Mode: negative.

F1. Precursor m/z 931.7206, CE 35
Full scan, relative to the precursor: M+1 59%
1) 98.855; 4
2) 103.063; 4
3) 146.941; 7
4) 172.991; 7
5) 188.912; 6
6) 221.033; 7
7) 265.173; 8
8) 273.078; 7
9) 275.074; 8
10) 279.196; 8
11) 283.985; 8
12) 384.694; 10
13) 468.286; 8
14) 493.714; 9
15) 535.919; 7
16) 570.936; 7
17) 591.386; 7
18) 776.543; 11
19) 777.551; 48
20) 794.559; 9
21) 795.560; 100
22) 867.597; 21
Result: Tentative composition C56H99O10-. A better scan would help confirm this. Much of the strong signal is not assigned to this ion. Eluted at 592 s.

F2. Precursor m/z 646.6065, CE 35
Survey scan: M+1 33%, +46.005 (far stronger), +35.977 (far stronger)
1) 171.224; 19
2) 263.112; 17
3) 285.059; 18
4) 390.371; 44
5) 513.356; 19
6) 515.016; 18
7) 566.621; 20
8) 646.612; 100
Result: Composition C42H80NO3-; not identified further. A better scan would help confirm this. Eluted at 593 s.

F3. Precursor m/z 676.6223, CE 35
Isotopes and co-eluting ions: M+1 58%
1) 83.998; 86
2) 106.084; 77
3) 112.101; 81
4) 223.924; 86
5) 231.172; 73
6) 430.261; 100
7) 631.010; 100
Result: Tentative composition C43H82NO4-. A better scan would help confirm this. Much of the strong signal is not assigned to this ion. Eluted at 595 s.

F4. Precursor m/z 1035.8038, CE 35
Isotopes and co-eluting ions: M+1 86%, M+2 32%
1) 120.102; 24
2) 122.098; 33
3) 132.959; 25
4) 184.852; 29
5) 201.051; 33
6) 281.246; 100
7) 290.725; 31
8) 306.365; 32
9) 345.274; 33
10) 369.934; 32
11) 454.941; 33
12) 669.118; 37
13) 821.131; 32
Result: No confident formula. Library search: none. Eluted at 596 s.

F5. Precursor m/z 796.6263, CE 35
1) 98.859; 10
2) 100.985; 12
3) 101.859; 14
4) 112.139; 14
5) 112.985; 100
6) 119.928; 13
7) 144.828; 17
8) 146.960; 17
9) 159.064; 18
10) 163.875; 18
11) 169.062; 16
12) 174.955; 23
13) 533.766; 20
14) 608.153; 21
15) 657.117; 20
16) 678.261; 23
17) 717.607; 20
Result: Tentative composition C44H87NNaO9-. Another ion of the same compound would help confirm this. Much of the strong signal is not assigned to this ion. The spectrum may be mixed. Eluted at 596 s.

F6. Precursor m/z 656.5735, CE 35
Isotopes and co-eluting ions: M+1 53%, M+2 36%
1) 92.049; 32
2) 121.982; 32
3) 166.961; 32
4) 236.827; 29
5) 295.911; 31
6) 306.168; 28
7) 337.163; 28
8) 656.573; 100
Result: Tentative composition C40H79ClNO3-. Another ion of the same compound would help confirm this. Eluted at 596 s.

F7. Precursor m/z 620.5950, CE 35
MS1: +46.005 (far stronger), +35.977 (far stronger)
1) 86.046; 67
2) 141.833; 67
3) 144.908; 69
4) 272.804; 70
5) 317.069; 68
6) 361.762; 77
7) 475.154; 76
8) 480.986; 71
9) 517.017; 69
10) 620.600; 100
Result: Tentative composition C40H78NO3-. A better scan would help confirm this. Much of the strong signal is not assigned to this ion. Eluted at 597 s.

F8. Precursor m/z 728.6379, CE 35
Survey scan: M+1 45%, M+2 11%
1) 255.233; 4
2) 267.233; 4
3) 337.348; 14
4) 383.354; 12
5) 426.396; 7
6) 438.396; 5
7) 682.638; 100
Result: Ion C43H86NO7-, likely [M+HCOO]- of C42H85NO5; structure open. Class: Sphingolipids. Confidence 0.98. Eluted at 597 s.
Fragment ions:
  682.638 C42H84NO5- loss of CH2O2
  438.396 C27H52NO3-
  426.396 C26H52NO3-
  383.354 C24H47O3-
  337.348 C23H45O-
  255.233 C16H31O2-

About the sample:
Instrument: Obitrap ID-X Tribrid
Sample: method: HILIC, negative ESI, metabolomics; run type: pooled QC; material: Bone
Project: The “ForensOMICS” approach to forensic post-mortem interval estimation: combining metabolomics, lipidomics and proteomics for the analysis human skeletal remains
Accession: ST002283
